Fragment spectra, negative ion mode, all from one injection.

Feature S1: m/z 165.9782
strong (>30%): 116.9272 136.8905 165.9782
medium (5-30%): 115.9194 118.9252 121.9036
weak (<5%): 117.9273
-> Likely inorganic or metal-containing ion. The spectrum may be mixed. tR 22 s. Energy setting: 21.5.

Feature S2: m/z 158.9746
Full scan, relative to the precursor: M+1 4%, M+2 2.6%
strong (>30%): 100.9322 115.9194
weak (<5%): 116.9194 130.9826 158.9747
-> Likely inorganic or metal-containing ion. tR 23 s. Energy setting: 21.5.

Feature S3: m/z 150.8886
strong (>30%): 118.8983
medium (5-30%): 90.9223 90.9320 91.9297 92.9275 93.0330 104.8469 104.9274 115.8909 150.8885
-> Likely inorganic or metal-containing ion. tR 23 s. Energy setting: 21.5.

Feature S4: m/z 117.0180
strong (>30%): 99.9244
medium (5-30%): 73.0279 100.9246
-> Likely inorganic or metal-containing ion. The spectrum may be mixed. tR 20 s. Energy setting: 21.5.

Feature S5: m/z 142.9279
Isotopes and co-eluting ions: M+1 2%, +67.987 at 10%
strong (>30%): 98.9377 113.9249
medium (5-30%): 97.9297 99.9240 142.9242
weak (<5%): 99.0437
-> Likely inorganic or metal-containing ion. tR 24 s. Energy setting: 21.5.

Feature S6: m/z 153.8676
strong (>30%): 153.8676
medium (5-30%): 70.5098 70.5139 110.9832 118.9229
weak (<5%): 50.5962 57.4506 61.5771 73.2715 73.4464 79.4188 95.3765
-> Likely inorganic or metal-containing ion. A better scan would help confirm this. tR 23 s. Energy setting: 21.5.

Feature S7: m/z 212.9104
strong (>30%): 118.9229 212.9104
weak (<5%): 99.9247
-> Likely inorganic or metal-containing ion. tR 24 s. Energy setting: 21.5.

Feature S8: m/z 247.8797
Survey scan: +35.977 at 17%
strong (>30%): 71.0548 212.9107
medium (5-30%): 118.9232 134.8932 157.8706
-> Likely inorganic or metal-containing ion. tR 23 s. Energy setting: 21.5.

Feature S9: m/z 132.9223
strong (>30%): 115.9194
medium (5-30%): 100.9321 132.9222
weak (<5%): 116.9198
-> Likely inorganic or metal-containing ion. A better scan would help confirm this. tR 23 s. Energy setting: 21.5.

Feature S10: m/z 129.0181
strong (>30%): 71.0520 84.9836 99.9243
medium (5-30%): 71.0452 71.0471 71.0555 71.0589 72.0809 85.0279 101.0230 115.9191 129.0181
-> Likely inorganic or metal-containing ion. A better scan would help confirm this. The spectrum may be mixed. tR 23 s. Energy setting: 21.5.

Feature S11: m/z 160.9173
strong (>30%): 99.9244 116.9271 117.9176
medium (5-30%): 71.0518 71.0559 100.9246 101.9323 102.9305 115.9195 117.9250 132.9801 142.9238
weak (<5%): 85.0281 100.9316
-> Likely inorganic or metal-containing ion. The spectrum may be mixed. tR 19 s. Energy setting: 21.5.

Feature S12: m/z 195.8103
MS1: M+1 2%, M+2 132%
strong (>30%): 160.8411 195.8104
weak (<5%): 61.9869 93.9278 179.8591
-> Likely inorganic or metal-containing ion. tR 23 s. Energy setting: 21.5.

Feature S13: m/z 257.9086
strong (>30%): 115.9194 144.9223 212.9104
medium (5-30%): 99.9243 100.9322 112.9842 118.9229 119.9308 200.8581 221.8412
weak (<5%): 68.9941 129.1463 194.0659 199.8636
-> Likely inorganic or metal-containing ion. tR 20 s. Energy setting: 21.5.

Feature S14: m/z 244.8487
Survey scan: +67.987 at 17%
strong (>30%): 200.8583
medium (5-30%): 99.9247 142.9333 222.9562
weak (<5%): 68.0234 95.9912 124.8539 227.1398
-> Likely inorganic or metal-containing ion. A better scan would help confirm this. tR 21 s. Energy setting: 21.5.

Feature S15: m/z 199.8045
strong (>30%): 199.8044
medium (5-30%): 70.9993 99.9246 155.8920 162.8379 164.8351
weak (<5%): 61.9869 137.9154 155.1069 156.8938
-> Likely inorganic or metal-containing ion. The spectrum may be mixed. tR 23 s. Energy setting: 21.5.

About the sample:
Organism: Solanum lycopersicum
Instrument: Thermo Q Exactive Plus Orbitrap
Sample metadata: material: roots; strain: Moneymaker; method: C30 reversed phase, negative mode; extract: isopropanol/chloroform/methanol lipid extraction; treatment: control (no waterlogging); chromatography: Reversed phase; Thermo Accucore C30 (150 x 2.1mm,2.6um)
Title: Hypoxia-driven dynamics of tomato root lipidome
